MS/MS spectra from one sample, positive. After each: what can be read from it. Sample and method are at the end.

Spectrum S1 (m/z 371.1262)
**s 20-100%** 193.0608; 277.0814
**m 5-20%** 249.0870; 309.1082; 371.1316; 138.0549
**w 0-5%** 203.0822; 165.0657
Small ions: 138.0549 C7H8NO2+. Tentative formulas, best first: C16H23N2O6S+ (90% of fragment height). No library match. Eluted at 1.3 min.

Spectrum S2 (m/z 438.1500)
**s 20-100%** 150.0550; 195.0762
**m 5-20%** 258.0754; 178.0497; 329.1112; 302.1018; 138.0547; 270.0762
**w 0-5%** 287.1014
Tentative formulas, best first: C19H24N3O9+ (87% of fragment height). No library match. Eluted at 0.9 min.

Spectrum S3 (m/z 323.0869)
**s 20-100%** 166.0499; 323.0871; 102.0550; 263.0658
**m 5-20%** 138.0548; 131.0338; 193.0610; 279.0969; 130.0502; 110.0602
Tentative composition C14H15N2O7+. Eluted at 1.6 min.
Annotated peaks: 102.0550: C4H8NO2+; 110.0602: C6H8NO+; 130.0502: C5H8NO3+; 131.0338: C5H7O4+; 138.0548: C7H8NO2+; 166.0499: C8H8NO3+; 193.0610: C9H9N2O3+; 263.0658: C12H11N2O5+ loss of C2H4O2; 279.0969: C13H15N2O5+ loss of CO2; 323.0871: C14H15N2O7+ (precursor)

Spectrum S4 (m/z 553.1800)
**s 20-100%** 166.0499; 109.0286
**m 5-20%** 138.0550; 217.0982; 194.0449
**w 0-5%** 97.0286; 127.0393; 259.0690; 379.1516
Small ions: 138.0550 C7H8NO2+, 109.0286 C6H5O2+. Formula: undetermined. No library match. Eluted at 0.8 min.

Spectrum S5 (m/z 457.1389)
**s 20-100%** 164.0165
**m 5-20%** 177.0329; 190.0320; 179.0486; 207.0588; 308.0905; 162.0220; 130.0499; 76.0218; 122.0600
Tentative composition C18H25N4O8S+. Eluted at 0.8 min.
Annotated peaks: 76.0218: C2H6NS+; 122.0600: C7H8NO+; 130.0499: C5H8NO3+; 162.0220: C5H8NO3S+; 164.0165: C8H6NOS+; 190.0320: C10H8NOS+; 207.0588: C10H11N2OS+; 308.0905: C10H18N3O6S+
Chance of each structure for C18H24N4O8S [M+H]+: 5% NC(CCC(=O)NC(CSC(Cc1ccc(O)cc1)=NO)C(=O)NCC(=O)O)C(=O)O; 5% NC(CCC(=O)NC(CSC(O)CC(=O)c1cccnc1)C(=O)NCC(=O)O)C(=O)O (in silico); 90% something else

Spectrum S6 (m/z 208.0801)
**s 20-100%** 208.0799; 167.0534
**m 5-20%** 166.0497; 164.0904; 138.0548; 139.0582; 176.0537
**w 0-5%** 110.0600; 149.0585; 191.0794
Precursor loses CH4O to 176.0537, CO2 to 164.0904. Small ions: 110.0600 C6H8NO+. Formula: undetermined. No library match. Eluted at 1.2 min.

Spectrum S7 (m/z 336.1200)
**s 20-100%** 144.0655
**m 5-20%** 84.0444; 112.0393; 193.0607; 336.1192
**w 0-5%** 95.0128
Small ions: 144.0655 C6H10NO3+, 112.0393 C5H6NO2+, 84.0444 C4H6NO+. Tentative formulas, best first: C15H18N3O6+ (100% of fragment height). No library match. Eluted at 1.4 min.

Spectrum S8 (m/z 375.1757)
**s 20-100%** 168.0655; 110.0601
Tentative composition C16H27N2O8+. Eluted at 1.4 min.
Annotated peaks: 110.0601: C6H8NO+; 168.0655: C8H10NO3+
Chance of each structure for C16H26N2O8 [M+H]+: 14% CC(=O)NC(C[N+](=O)[O-])C1OC2OC(C)(C)OC2C1OC1CCCCO1; 86% something else

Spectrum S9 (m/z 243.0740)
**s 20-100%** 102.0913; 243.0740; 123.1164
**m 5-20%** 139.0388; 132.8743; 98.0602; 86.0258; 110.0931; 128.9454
Small ions: 139.0388 C7H7O3+, 102.0913 C5H12NO+, 98.0602 C5H8NO+. Formula: undetermined. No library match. Eluted at 1.5 min.

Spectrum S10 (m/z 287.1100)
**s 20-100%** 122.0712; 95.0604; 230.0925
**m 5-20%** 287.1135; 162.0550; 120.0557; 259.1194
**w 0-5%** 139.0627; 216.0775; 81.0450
Small ions: 122.0712 C6H8N3+, 120.0557 C6H6N3+, 95.0604 C5H7N2+. Formula: undetermined. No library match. Eluted at 0.9 min.

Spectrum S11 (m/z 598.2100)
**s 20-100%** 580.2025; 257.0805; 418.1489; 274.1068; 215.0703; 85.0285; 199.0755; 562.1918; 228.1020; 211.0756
Tentative composition C27H36NO14+. Eluted at 1.7 min.
Annotated peaks: 85.0285: C4H5O2+; 199.0755: C13H11O2+; 211.0756: C14H11O2+; 215.0703: C13H11O3+; 228.1020: C14H14NO2+; 257.0805: C15H13O4+; 274.1068: C15H16NO4+; 418.1489: C21H24NO8+; 562.1918: C27H32NO12+ loss of 2 H2O; 580.2025: C27H34NO13+ loss of H2O

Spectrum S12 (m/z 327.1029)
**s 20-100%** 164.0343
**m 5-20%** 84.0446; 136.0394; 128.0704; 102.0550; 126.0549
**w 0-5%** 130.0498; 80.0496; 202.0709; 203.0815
Small ions: 126.0549 C6H8NO2+, 102.0550 C4H8NO2+, 84.0446 C4H6NO+. Formula: undetermined. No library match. Eluted at 1.2 min.

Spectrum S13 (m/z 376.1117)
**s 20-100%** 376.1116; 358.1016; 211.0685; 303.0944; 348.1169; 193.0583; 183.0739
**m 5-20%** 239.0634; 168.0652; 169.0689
Precursor loses H2O to 358.1016, CO to 348.1169. Tentative formulas, best first: C15H19N3NaO7+ (95% of fragment height). If right, neutral C15H19N3O7, [M+Na]+. If C15H19N3NaO7+: assigned ions: 358.1016 C15H17N3NaO6+, 348.1169 C14H19N3NaO6+, 303.0944 C13H16N2NaO5+, 239.0634 C8H12N2NaO5+, 211.0685 C7H12N2NaO4+, 193.0583 C7H10N2NaO3+, 183.0739 C6H12N2NaO3+, 168.0652 C8H10NO3+. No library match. Eluted at 1.4 min.

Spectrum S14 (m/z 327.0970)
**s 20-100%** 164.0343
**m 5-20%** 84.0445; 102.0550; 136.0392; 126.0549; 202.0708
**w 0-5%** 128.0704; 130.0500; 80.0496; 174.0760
Small ions: 126.0549 C6H8NO2+, 102.0550 C4H8NO2+, 84.0445 C4H6NO+. Tentative formulas, best first: C17H15N2O5+ (89% of fragment height). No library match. Eluted at 1.2 min.

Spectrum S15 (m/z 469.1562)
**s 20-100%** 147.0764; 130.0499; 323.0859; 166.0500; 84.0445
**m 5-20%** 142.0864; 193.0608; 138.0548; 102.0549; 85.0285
Tentative composition C19H25N4O10+. Eluted at 0.7 min.
Annotated peaks: 84.0445: C4H6NO+; 85.0285: C4H5O2+; 102.0549: C4H8NO2+; 130.0499: C5H8NO3+; 138.0548: C7H8NO2+; 142.0864: C7H12NO2+; 147.0764: C5H11N2O3+; 166.0500: C8H8NO3+; 193.0608: C9H9N2O3+; 323.0859: C14H15N2O7+

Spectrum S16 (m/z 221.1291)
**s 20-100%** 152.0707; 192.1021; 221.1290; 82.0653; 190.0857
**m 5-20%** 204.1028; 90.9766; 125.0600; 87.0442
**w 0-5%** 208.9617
Ion C12H17N2O2+, likely [M+H]+ of C12H16N2O2; structure open. Eluted at 1.3 min.
Annotated peaks: 82.0653: C5H8N+; 87.0442: C4H7O2+; 125.0600: C7H9O2+ loss of C5H8N2; 152.0707: C8H10NO2+ loss of C4H7N; 190.0857: C11H12NO2+ loss of CH5N; 192.1021: C11H14NO2+ loss of CH3N; 204.1028: C12H14NO2+ loss of NH3; 221.1290: C12H17N2O2+ (precursor)

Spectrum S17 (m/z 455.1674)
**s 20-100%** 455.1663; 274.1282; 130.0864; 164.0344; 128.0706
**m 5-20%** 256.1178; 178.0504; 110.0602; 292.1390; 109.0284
Small ions: 130.0864 C6H12NO2+, 128.0706 C6H10NO2+, 110.0602 C6H8NO+, 109.0284 C6H5O2+. Formula: undetermined. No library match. Eluted at 1.9 min.

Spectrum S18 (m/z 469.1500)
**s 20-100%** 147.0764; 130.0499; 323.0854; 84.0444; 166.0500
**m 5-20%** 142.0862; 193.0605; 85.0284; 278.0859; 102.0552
Small ions: 147.0764 C5H11N2O3+, 142.0862 C7H12NO2+, 130.0499 C5H8NO3+, 102.0552 C4H8NO2+, 85.0284 C4H5O2+, 84.0444 C4H6NO+. Commonly read as 84.0444 (glutamate or glutamine fragment), though other structures fit. Tentative formulas, best first: C18H25N6O7S+ (98% of fragment height). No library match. Eluted at 0.7 min.

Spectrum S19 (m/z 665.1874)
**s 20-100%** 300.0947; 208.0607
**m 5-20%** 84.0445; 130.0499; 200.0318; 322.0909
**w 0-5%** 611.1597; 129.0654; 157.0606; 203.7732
Small ions: 130.0499 C5H8NO3+, 84.0445 C4H6NO+. Commonly read as 84.0445 (glutamate or glutamine fragment), though other structures fit. Formula: undetermined. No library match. Eluted at 1.5 min.

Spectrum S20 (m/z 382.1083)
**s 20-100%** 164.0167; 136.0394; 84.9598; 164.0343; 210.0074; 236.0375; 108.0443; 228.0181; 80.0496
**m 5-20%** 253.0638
Small ions: 108.0443 C6H6NO+, 80.0496 C5H6N+. Tentative formulas, best first: C19H21NNaO4S+ (88% of fragment height). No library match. Eluted at 1.8 min.

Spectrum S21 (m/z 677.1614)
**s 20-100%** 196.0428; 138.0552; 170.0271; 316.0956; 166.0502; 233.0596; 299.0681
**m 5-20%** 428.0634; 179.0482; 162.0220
Small ions: 138.0552 C7H8NO2+. Formula: undetermined. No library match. Eluted at 1.6 min.

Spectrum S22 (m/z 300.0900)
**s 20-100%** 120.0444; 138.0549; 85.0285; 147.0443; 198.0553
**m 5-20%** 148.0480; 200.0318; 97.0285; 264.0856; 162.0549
Tentative formulas, best first: C13H18NO5S+ (83% of fragment height). If right, neutral C13H17NO5S, [M+H]+. If C13H18NO5S+: main product ions: 264.0856 C13H14NO5+, 198.0553 C12H8NO2+, 162.0549 C9H8NO2+, 147.0443 C9H7O2+, 138.0549 C7H8NO2+, 120.0444 C7H6NO+, 97.0285 C5H5O2+, 85.0285 C4H5O2+. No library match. Eluted at 1.5 min.

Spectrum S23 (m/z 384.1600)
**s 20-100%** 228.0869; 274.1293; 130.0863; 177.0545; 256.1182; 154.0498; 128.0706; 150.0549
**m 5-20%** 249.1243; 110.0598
Small ions: 154.0498 C7H8NO3+, 130.0863 C6H12NO2+, 128.0706 C6H10NO2+. Formula: undetermined. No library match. Eluted at 1.7 min.

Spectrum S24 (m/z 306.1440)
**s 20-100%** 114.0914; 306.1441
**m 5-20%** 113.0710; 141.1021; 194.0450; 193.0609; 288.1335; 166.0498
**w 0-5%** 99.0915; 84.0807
Tentative formulas, best first: C15H20N3O4+ (88% of fragment height). If right, neutral C15H19N3O4, [M+H]+. If C15H20N3O4+: main product ions: 288.1335 C15H18N3O3+, 194.0450 C9H8NO4+, 193.0609 C9H9N2O3+, 166.0498 C8H8NO3+, 141.1021 C7H13N2O+, 114.0914 C6H12NO+, 113.0710 C5H9N2O+, 99.0915 C5H11N2+, 84.0807 C5H10N+. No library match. Eluted at 1.8 min.

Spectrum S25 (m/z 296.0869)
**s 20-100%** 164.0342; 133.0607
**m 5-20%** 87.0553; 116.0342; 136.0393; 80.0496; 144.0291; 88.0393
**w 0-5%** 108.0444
Ion C12H14N3O6+, likely [M+H]+ of C12H13N3O6; structure open. Class: Carboxylic acids and derivatives. Eluted at 1.7 min.
Annotated peaks: 80.0496: C5H6N+; 87.0553: C3H7N2O+; 88.0393: C3H6NO2+; 108.0444: C6H6NO+; 116.0342: C4H6NO3+; 133.0607: C4H9N2O3+; 136.0393: C7H6NO2+; 144.0291: C5H6NO4+; 164.0342: C8H6NO3+

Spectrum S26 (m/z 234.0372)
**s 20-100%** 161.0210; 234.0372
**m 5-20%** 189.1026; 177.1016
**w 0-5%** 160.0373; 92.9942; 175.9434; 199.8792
Tentatively DIMBOA, COc1ccc2c(c1)OC(O)C(=O)N2O (C9H9NO5, [M+Na]+). Another ion of the same compound would help confirm this. Eluted at 0.8 min.
Annotated peaks: 160.0373: C7H7NNaO2+ loss of C2H2O3; 161.0210: C7H6NaO3+ loss of C2H3NO2; 234.0372: C9H9NNaO5+ (precursor)

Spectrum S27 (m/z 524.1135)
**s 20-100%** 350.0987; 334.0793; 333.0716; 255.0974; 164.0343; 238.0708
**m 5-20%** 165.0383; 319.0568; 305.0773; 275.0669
Tentative formulas, best first: C21H22N3O13+ (100% of fragment height). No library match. Eluted at 1.6 min.

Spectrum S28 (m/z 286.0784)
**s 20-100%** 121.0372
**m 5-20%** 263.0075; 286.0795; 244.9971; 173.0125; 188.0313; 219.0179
Tentative composition C12H13N3NaO4+. Another ion of the same compound would help confirm this. Eluted at 0.7 min.
Annotated peaks: 121.0372: C4H6N2NaO+; 188.0313: C8H7NNaO3+ loss of C4H6N2O; 286.0795: C12H13N3NaO4+ (precursor)

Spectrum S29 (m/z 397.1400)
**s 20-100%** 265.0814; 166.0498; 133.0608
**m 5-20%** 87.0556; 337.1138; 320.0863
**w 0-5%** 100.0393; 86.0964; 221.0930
Tentative formulas, best first: C21H21N2O6+ (80% of fragment height). If right, neutral C21H20N2O6, [M+H]+. If C21H21N2O6+: peaks explained: 265.0814 C12H13N2O5+, 166.0498 C8H8NO3+, 133.0608 C4H9N2O3+, 87.0556 C3H7N2O+. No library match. Eluted at 0.8 min.

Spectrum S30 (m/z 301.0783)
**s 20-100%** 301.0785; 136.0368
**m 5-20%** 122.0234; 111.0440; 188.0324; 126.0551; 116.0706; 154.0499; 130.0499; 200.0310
Tentative formulas, best first: C10H13N4O7+ (76% of fragment height). If right, neutral C10H12N4O7, [M+H]+. If C10H13N4O7+: peaks explained: 200.0310 C6H6N3O5+, 154.0499 C7H8NO3+, 130.0499 C5H8NO3+, 126.0551 C6H8NO2+, 122.0234 C6H4NO2+, 116.0706 C5H10NO2+, 111.0440 C6H7O2+. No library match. Eluted at 1.7 min.

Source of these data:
Organism: Zea mays, Bacillus subtilis
Mass spectrometer: Q-Exactive
Preparation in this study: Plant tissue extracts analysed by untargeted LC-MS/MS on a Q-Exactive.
Material: sprout
Time: time point T3
Title: Corn Time Laps II
